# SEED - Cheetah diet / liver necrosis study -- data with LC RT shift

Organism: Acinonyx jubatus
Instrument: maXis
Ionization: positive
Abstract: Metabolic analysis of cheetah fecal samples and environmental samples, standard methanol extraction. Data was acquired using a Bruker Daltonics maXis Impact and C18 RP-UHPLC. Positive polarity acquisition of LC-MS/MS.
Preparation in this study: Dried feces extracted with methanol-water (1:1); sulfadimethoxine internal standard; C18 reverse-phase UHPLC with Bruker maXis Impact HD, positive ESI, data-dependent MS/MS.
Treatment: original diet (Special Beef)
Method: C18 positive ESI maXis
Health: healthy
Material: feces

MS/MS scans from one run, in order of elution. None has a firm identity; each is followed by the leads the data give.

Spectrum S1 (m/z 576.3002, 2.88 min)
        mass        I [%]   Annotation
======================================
     70.0649           18     C4H8N+
     84.0802           26    C5H10N+
    116.0704           14  C5H10NO2+
    128.0702           15  C6H10NO2+
    129.1008          100
    155.0799           18  C5H9N5O+•
    159.0773           19
    173.0917           25 C7H13N2O3+
    183.1481           20 C10H19N2O+
    187.0706           38 C7H11N2O4+
    187.1411           19
    201.1199           14
    213.1264           21   C15H17O+
    226.1184           15 C10H16N3O3+
    230.1134           14
    263.1387           21 C14H19N2O3+
    331.1970           19 C14H27N4O5+
    334.1725           16
    338.1660           20 C11H24N5O7+
    481.2300           49 C22H33N4O8+
    534.2533           22 C20H36N7O10+
    576.3045           16
Annotation: Ion formula probably C23H42N7O10+. The call may need more than this one scan. (p = 0.60)

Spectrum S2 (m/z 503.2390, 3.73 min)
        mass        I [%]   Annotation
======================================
     70.0665            6
     86.0963           17    C5H12N+
    129.1029           14  C6H13N2O+
    143.1185           17  C7H15N2O+
    144.1015           11  C7H14NO2+
    148.0031          100
    155.0788            6 C5H12N2NaO2+
    171.1118            8 C8H15N2O2+
    201.1238           11
    215.1395            6
    234.1466           10 C12H21NNaO2+
    242.1541            8
    263.0918            6
    318.1613            6
    319.1519           38
    320.1575            7
    342.1301           10
    351.0848            7
    374.1645           17
    444.1671           29 C18H31NNaO8S+
    445.1623            9 C17H30N2NaO8S+
    503.2399           46  precursor
Annotation: Likely formula C21H40N2O8S ([M+Na]+, ion C21H40N2NaO8S+). (p = 0.90).
Ranked candidates for C21H40N2O8S [M+Na]+: C[N+](C)(C)CC(CC(=O)[O-])OC(=O)CCCCCCCCCCC(=O)NCCS(=O)(=O)O (in silico): 22%; other: 78%

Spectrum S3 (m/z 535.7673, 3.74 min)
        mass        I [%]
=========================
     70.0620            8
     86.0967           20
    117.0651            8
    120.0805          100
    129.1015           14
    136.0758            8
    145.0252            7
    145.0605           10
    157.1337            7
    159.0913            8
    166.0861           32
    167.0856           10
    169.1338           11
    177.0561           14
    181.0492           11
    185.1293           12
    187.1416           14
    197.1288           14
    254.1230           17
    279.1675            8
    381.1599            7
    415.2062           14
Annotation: Fragments with one fitting formula: 169.1338 C9H17N2O+, 159.0913 C10H11N2+, 157.1337 C8H17N2O+, 145.0605 C5H9N2O3+, 136.0758 C8H10NO+, 120.0805 C8H10N+, 117.0651 C4H9N2O2+, 86.0967 C5H12N+. Commonly read as 120.0805 (phenylalanine immonium), 86.0967 (leucine or isoleucine immonium), though other structures fit.

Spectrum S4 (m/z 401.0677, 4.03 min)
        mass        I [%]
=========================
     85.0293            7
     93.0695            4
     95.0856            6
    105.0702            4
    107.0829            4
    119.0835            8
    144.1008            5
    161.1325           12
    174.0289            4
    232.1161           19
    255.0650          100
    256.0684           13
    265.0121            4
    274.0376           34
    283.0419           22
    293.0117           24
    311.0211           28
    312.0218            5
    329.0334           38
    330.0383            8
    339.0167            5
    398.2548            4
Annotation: Likely siloxane background ion. This scan alone may not settle the call. (p = 0.93)

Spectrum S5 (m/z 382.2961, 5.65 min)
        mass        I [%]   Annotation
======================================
     69.0696           10      C5H9+
     81.0661            6
     85.0278           85    C4H5O2+
     86.0321            7
     95.0846            9     C7H11+
     97.0990            7
    107.0847            6     C8H11+
    109.1019           25     C8H13+
    121.1025           11
    123.1179           41
    135.1156           10    C10H15+
    139.1109            7    C9H15O+
    144.1007           39  C7H14NO2+
    147.1182           16
    151.1104            6   C10H15O+
    153.1269           12   C10H17O+
    159.1163            6    C12H15+
    171.0661           10
    177.1638            5    C13H21+
    203.1794            7    C15H23+
    255.1583           20  C14H23O4+
    382.2946          100  precursor
Annotation: Ion formula probably C22H40NO4+. This scan alone may not settle the call. (p = 0.77)

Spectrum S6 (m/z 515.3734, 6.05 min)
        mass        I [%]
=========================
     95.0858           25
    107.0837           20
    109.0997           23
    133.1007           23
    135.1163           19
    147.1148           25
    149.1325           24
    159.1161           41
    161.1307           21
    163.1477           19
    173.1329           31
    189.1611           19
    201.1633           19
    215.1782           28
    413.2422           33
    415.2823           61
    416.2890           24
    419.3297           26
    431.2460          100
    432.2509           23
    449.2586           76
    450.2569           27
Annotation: Ion formula probably C32H51O5+.

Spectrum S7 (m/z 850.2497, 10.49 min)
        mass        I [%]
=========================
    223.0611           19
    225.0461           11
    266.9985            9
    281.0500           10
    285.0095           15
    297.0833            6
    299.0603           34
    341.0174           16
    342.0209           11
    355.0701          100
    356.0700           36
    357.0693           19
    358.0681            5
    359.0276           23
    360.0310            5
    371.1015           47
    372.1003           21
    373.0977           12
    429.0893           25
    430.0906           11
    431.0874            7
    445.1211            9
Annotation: Likely siloxane background ion. (p = 0.95)
